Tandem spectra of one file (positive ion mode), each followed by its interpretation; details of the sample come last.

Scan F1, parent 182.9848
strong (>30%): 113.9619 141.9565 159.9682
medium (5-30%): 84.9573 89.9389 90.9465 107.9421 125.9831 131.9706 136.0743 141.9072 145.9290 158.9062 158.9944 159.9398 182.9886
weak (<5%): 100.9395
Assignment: Likely inorganic or metal-containing ion. Confidence 0.80. Eluted at 2.2 min.

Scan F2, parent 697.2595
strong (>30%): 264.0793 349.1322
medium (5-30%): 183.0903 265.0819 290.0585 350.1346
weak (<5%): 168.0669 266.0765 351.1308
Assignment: Tentatively Torasemide, Cc1cccc(Nc2ccncc2S(=O)(=O)NC(=O)NC(C)C)c1 (C16H20N4O3S, [2M+H]+). Another ion of the same compound would help confirm this. Confidence 0.63. Eluted at 4.6 min.

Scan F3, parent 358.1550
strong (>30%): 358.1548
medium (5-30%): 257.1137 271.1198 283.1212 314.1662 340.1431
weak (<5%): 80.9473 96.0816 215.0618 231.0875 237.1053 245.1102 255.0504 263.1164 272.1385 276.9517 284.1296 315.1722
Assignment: Tentatively Danofloxacin, CN1CC2CC1CN2c1cc2c(cc1F)c(=O)c(C(=O)O)cn2C1CC1 (C19H20FN3O3, [M+H]+). Eluted at 3.7 min.

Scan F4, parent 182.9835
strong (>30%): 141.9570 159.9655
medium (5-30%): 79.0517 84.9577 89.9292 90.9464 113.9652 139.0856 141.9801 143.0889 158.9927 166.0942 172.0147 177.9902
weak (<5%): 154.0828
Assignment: Likely inorganic or metal-containing ion. Confidence 0.80. Eluted at 2.3 min.

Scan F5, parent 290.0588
strong (>30%): 290.0584 [precursor]
medium (5-30%): 168.0666 [C11H8N2+•] 182.0823 [C12H10N2+•] 183.0906 [C12H11N2+] 247.0544
weak (<5%): 125.0173 169.0686 170.0716 181.0761 184.0939 198.0737 199.0849 [C12H11N2O+] 201.0487 202.0534 219.0583 230.0492
Assignment: Ion formula probably C13H12N3O3S+. Confidence 0.61. Eluted at 4.6 min.
Chance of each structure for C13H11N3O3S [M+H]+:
0.13 Cc1cccc(N2C(=O)NS(=O)(=O)c3cnccc32)c1
0.87 not listed

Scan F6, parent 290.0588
strong (>30%): 183.0909 [C12H11N2+] 290.0588 [precursor]
medium (5-30%): 168.0673 [C11H8N2+•]
weak (<5%): 125.0141 169.0696 181.0741 [C12H9N2+] 182.0824 [C12H10N2+•] 184.0925 191.0642 198.0762 199.0854 [C12H11N2O+] 201.0468 [C11H9N2S+] 219.0590 230.0496 247.0554
Assignment: Ion formula probably C13H12N3O3S+. Confidence 0.61. Eluted at 4.6 min.
Chance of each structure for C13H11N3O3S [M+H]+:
0.13 Cc1cccc(N2C(=O)NS(=O)(=O)c3cnccc32)c1
0.87 not listed

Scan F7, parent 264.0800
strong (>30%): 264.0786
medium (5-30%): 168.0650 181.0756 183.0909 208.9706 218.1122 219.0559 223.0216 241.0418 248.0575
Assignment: Ion formula probably C12H14N3O2S+. Eluted at 3.4 min.

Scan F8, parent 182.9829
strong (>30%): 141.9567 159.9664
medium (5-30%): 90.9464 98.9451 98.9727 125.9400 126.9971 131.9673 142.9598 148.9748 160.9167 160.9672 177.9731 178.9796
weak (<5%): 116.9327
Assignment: Likely inorganic or metal-containing ion. Confidence 0.80. Eluted at 2.3 min.

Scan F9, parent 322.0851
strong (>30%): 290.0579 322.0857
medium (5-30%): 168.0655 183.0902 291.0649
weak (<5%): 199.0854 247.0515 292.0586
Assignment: Losses from the precursor: CH4O to 290.0579. Formula candidates: C14H16N3O4S+ 0.70. If right, neutral C14H15N3O4S, [M+H]+. If C14H16N3O4S+: peaks explained: 290.0579 C13H12N3O3S+, 199.0854 C12H11N2O+, 183.0902 C12H11N2+. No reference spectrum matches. Eluted at 4.0 min.

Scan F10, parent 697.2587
strong (>30%): 264.0790 349.1327
medium (5-30%): 168.0672 [C5H14NO3S+] 183.0908 [C12H11N2+] 265.0821 290.0580 350.1344
weak (<5%): 247.0517 266.0773
Assignment: Tentatively Torasemide, Cc1cccc(Nc2ccncc2S(=O)(=O)NC(=O)NC(C)C)c1 (C16H20N4O3S, [2M+H]+). Another ion of the same compound would help confirm this. Confidence 0.64. Eluted at 4.6 min.

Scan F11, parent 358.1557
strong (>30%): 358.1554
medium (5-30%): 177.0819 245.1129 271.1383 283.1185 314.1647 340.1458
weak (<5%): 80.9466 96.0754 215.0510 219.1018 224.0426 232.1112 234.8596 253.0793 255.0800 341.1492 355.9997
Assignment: [M+H]+ of C19H20FN3O3: Danofloxacin, CN1CC2CC1CN2c1cc2c(cc1F)c(=O)c(C(=O)O)cn2C1CC1, or an isomer much like it. Eluted at 3.7 min.

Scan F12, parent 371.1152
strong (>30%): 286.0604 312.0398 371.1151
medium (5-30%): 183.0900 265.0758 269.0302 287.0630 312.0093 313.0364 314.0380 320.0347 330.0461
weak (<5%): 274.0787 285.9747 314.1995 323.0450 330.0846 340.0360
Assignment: Losses from the precursor: C3H9N to 312.0398. Formula candidates: C19H20N2O4P+ 0.21. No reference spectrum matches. Eluted at 4.6 min.

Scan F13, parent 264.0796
strong (>30%): 264.0793 [precursor]
medium (5-30%): 168.0672 [C11H8N2+•] 183.0902 [C12H11N2+]
weak (<5%): 125.0156 [C5H5N2S+] 169.0701 181.0749 [C12H9N2+] 182.0824 [C12H10N2+•] 184.0931 185.0697 198.0775 199.0844 [C12H11N2O+] 201.0480 219.0575 [C11H11N2OS+] 230.0501 [C12H10N2OS+•] 247.0530
Assignment: Ion formula probably C12H14N3O2S+. Likely class: Pyridines and derivatives. Confidence 0.78. Eluted at 4.6 min.

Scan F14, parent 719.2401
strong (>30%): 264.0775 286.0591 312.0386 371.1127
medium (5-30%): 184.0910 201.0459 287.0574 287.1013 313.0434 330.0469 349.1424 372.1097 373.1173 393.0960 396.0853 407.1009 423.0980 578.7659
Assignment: Ion formula probably C32H40N8NaO6S2+. Confidence 0.59. Eluted at 4.7 min.

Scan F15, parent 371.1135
strong (>30%): 286.0597 [C12H13N3NaO2S+] 312.0378 [C13H11N3NaO3S+] 371.1121 [precursor]
medium (5-30%): 80.9460 176.0259 [C8H6N3S+] 184.0841 [C9H11N3Na+] 207.0777 263.8768 286.8494 287.0647 313.0353 [C12H10N4NaO3S+] 314.0329 330.0484
weak (<5%): 289.3225 309.8517
Assignment: [M+Na]+ of C16H20N4O3S, probably Torasemide, Cc1cccc(Nc2ccncc2S(=O)(=O)NC(=O)NC(C)C)c1. Likely class: Pyridines and derivatives. Confidence 0.79. Eluted at 4.7 min.
Chance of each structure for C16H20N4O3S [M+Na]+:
0.79 Torasemide, Cc1cccc(Nc2ccncc2S(=O)(=O)NC(=O)NC(C)C)c1
0.06 CC(C)NC(=O)NC(=O)COc1ncnc2sc3c(c12)CCCC3
0.15 not listed

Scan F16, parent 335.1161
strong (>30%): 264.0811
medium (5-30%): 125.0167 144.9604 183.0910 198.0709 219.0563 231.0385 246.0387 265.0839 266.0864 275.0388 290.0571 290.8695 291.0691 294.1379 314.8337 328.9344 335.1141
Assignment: Ion formula probably C15H19N4O3S+. Eluted at 4.2 min.

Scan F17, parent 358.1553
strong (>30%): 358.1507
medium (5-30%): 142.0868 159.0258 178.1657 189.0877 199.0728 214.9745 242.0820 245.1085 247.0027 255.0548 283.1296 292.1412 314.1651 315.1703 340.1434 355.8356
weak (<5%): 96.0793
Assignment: Losses from the precursor: H2O to 340.1434, CO2 to 314.1651. No confident formula. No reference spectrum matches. Eluted at 3.7 min.

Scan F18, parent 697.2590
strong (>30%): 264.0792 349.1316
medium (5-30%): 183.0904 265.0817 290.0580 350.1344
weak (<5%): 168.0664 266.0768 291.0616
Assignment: Tentatively Torasemide, Cc1cccc(Nc2ccncc2S(=O)(=O)NC(=O)NC(C)C)c1 (C16H20N4O3S, [2M+H]+). Another ion of the same compound would help confirm this. Confidence 0.59. Eluted at 4.6 min.

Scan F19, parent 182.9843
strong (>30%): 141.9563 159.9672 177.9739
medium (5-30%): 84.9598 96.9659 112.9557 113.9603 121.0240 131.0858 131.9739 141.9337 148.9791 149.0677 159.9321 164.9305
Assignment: Likely inorganic or metal-containing ion. Confidence 0.80. Eluted at 2.3 min.

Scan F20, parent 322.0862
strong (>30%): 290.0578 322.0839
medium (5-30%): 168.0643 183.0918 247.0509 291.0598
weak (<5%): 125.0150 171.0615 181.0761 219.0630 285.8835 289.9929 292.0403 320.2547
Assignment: Losses from the precursor: CH4O to 290.0578. No confident formula. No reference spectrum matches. Eluted at 4.0 min.

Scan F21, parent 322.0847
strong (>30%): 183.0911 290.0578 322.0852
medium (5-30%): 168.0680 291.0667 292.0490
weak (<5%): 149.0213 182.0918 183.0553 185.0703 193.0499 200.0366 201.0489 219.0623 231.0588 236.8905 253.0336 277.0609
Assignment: Losses from the precursor: CH4O to 290.0578. Formula candidates: C14H16N3O4S+ 0.69. If right, neutral C14H15N3O4S, [M+H]+. If C14H16N3O4S+: fragments: 290.0578 C13H12N3O3S+, 200.0366 C8H10NO3S+, 183.0911 C12H11N2+, 182.0918 C8H12N3O2+. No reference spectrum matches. Eluted at 4.1 min.

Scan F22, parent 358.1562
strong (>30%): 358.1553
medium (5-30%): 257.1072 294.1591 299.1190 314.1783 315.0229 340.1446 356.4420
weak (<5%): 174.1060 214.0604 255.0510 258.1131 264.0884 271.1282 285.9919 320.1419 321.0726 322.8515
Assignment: Ion formula C19H21FN3O3+; adduct and structure open. A better scan would help confirm this. Eluted at 3.7 min.

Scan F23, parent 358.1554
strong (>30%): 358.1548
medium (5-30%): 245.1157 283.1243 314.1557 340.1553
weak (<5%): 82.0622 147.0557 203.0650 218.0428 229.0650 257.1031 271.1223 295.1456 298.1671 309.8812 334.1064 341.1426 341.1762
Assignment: Ion formula probably C19H21FN3O3+. Eluted at 3.7 min.

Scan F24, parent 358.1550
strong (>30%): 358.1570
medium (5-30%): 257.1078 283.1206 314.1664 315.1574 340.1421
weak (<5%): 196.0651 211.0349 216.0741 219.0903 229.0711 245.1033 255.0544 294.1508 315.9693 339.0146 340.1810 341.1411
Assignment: Losses from the precursor: H2O to 340.1421, C2H5NO2 to 283.1206. No confident formula. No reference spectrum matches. Eluted at 3.7 min.

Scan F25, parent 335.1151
strong (>30%): 264.0796 290.0569 [C13H12N3O3S+]
medium (5-30%): 168.0621 168.8922 183.0942 [C9H15N2S+] 233.0794 264.1241 265.0796 271.0135 290.0190 290.0834 291.0678 333.1038
weak (<5%): 231.0368 248.0569 266.8769
Assignment: Tentatively 1-ethyl-3-[[4-(3-methylanilino)-3-pyridinyl]sulfonyl]urea, CCNC(=O)NS(=O)(=O)c1cnccc1Nc1cccc(C)c1 (C15H18N4O3S, [M+H]+). A better scan would help confirm this. Confidence 0.60. Eluted at 4.3 min.
Chance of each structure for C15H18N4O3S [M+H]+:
0.60 1-ethyl-3-[[4-(3-methylanilino)-3-pyridinyl]sulfonyl]urea, CCNC(=O)NS(=O)(=O)c1cnccc1Nc1cccc(C)c1
0.40 not listed

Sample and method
Mass spectrometer: maXis
This injection: material: torsemide; run type: standard; method: maXis
Study: Standards and Controls Relating to Belizean Sediment Metabolome Analysis
Accession: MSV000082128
